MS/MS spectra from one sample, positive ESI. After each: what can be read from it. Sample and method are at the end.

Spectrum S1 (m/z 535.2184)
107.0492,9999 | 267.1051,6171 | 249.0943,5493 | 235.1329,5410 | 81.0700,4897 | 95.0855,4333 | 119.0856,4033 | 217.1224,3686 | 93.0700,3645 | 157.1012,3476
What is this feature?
Low-mass fragments fit 157.1012 C12H13+, 119.0856 C9H11+, 107.0492 C7H7O+, 95.0855 C7H11+, 93.0700 C7H9+, 81.0700 C6H9+. Tentative formulas, best first: C31H36ClN2O2S+, score 0.21. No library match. It comes off at 5.0 min.

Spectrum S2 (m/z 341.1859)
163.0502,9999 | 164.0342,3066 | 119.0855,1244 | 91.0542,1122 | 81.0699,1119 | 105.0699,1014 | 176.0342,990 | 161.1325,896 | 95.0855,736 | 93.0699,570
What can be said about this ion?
Tentative formulas, best first: C20H25N2O3+, score 0.79. If right, neutral C20H24N2O3, [M+H]+. If C20H25N2O3+: main product ions: 176.0342 C9H6NO3+, 164.0342 C8H6NO3+, 163.0502 C8H7N2O2+, 161.1325 C12H17+, 119.0855 C9H11+, 105.0699 C8H9+, 95.0855 C7H11+, 93.0699 C7H9+, 91.0542 C7H7+, 81.0699 C6H9+. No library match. It comes off at 5.0 min.

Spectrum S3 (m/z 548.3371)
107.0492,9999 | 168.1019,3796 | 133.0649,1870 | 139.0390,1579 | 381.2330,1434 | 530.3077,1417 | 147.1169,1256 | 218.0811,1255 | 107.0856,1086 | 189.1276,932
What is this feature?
Tentative formulas, best first: C34H46NO5+, score 0.71. If C34H46NO5+: peaks explained: 218.0811 C12H12NO3+, 189.1276 C13H17O+, 168.1019 C9H14NO2+, 139.0390 C7H7O3+, 133.0649 C9H9O+, 107.0856 C8H11+, 107.0492 C7H7O+. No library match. It comes off at 5.1 min.

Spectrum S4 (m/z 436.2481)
225.1637,9999 "C17H21+" | 316.0727,9193 | 107.0491,9013 "C7H7O+" | 436.2459,3413 "C27H34NO4+ (precursor)" | 209.1325,3405 "C16H17+" | 418.2382,2917 "C27H32NO3+ (H2O lost)" | 81.0699,2893 "C6H9+" | 95.0855,2798 "C7H11+" | 223.1482,2335 "C17H19+" | 251.1432,1968 "C18H19O+ (C9H15NO3 lost)"
Annotation?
Tentative composition C27H34NO4+. It comes off at 5.1 min.

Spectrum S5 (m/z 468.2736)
123.0804,9999 "C8H11O+" | 301.1795,4782 "C19H25O3+ (C9H13NO2 lost)" | 107.0491,4006 "C7H7O+" | 171.1166,2135 "C13H15+" | 319.1900,2073 "C19H27O4+ (C9H11NO lost)" | 107.0855,1916 "C8H11+" | 119.0855,1872 "C9H11+" | 149.0960,1598 "C10H13O+" | 189.1273,1521 "C13H17O+" | 468.2708,1492 "C28H38NO5+ (precursor)"
Identity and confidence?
Tentative composition C28H38NO5+. It comes off at 5.2 min.

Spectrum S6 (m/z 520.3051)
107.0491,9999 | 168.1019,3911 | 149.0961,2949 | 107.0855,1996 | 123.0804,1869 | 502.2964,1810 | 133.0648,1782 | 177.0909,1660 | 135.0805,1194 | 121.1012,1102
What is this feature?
Tentative formulas, best first: C32H42NO5+, score 0.88. If C32H42NO5+: fragment formulas: 502.2964 C32H40NO4+, 177.0909 C11H13O2+, 168.1019 C9H14NO2+, 149.0961 C10H13O+, 135.0805 C9H11O+, 133.0648 C9H9O+, 123.0804 C8H11O+, 107.0855 C8H11+, 107.0491 C7H7O+. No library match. It comes off at 5.3 min.

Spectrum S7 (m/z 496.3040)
496.3044,9999 "C28H43NNaO5+ (precursor)" | 287.1986,1514 "C17H28NaO2+" | 107.0491,1238 "C7H7O+" | 168.1018,406 "C9H14NO2+" | 287.1650,348 "C18H23O3+" | 329.1749,276 "C20H25O4+ (C8H18NNaO lost)" | 133.0648,207 "C9H9O+" | 109.1012,166 "C8H13+" | 119.0856,149 "C9H11+" | 147.1168,147
Best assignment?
Tentative composition C28H43NNaO5+. This ion alone may not settle the call. It comes off at 5.3 min.

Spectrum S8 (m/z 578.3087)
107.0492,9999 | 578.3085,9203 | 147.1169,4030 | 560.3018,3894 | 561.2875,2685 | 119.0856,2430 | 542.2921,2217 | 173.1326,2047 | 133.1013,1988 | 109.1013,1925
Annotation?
Low-mass fragments fit 173.1326 C13H17+, 119.0856 C9H11+, 109.1013 C8H13+, 107.0492 C7H7O+. No confident formula. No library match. It comes off at 5.8 min.

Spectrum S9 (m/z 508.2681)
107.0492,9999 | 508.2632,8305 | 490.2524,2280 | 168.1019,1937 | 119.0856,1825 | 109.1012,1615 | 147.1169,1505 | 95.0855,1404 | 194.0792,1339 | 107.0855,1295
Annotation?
Low-mass fragments fit 119.0856 C9H11+, 109.1012 C8H13+, 107.0855 C8H11+, 107.0492 C7H7O+, 95.0855 C7H11+. No confident formula. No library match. It comes off at 5.8 min.

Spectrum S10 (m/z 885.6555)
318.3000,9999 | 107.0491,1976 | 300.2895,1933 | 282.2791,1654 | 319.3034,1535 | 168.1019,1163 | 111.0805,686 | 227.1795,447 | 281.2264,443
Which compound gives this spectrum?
Low-mass fragments fit 111.0805 C7H11O+, 107.0491 C7H7O+. No confident formula. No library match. It comes off at 5.9 min.

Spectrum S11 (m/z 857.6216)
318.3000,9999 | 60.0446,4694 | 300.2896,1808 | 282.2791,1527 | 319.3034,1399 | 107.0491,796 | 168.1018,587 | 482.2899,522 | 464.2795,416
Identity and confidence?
Low-mass fragments fit 107.0491 C7H7O+, 60.0446 C2H6NO+. No confident formula. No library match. It comes off at 5.9 min.

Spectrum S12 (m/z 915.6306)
318.3001,9999 "C18H40NO3+" | 107.0492,2361 "C7H7O+" | 300.2897,1865 "C18H38NO2+" | 282.2791,1658 "C18H36NO+" | 319.3035,1622 | 168.1019,934 "C9H14NO2+" | 133.0649,431 "C9H9O+" | 123.0805,406 "C8H11O+"
Annotation?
Tentative composition C48H83N8O9+. A better scan would help confirm this. It comes off at 5.9 min.

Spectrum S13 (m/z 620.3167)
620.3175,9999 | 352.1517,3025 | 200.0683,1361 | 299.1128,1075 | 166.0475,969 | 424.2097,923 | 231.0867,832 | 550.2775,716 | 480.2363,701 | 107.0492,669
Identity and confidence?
Low-mass fragments fit 107.0492 C7H7O+. No confident formula. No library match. It comes off at 5.9 min.

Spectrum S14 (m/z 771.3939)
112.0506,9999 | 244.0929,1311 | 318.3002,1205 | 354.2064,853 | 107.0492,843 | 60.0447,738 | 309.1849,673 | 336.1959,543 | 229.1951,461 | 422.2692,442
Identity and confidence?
Low-mass fragments fit 112.0506 C4H6N3O+, 107.0492 C7H7O+, 60.0447 C2H6NO+. No confident formula. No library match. It comes off at 6.0 min.

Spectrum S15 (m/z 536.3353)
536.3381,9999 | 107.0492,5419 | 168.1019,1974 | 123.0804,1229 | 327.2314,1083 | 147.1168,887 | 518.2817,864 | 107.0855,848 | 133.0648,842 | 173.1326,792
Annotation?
Tentative formulas, best first: C26H51NO8P+, score 0.54. If right, neutral C26H50NO8P, [M+H]+. If C26H51NO8P+: assigned ions: 173.1326 C13H17+, 168.1019 C9H14NO2+, 133.0648 C9H9O+, 123.0804 C8H11O+, 107.0855 C8H11+, 107.0492 C7H7O+. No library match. It comes off at 6.1 min.

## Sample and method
Organism or sample type: Alternaria
Instrument: Q Exactive
Preparation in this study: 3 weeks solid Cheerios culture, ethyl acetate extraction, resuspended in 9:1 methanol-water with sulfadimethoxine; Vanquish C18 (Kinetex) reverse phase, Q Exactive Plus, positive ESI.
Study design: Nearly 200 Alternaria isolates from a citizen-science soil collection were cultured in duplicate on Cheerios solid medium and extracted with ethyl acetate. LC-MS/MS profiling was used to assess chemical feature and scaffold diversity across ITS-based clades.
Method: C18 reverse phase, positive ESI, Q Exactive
Material: fungal culture extract
Extract: ethyl acetate
Time: 3 weeks
Project: Chemical and Genetic Fungal Diversity
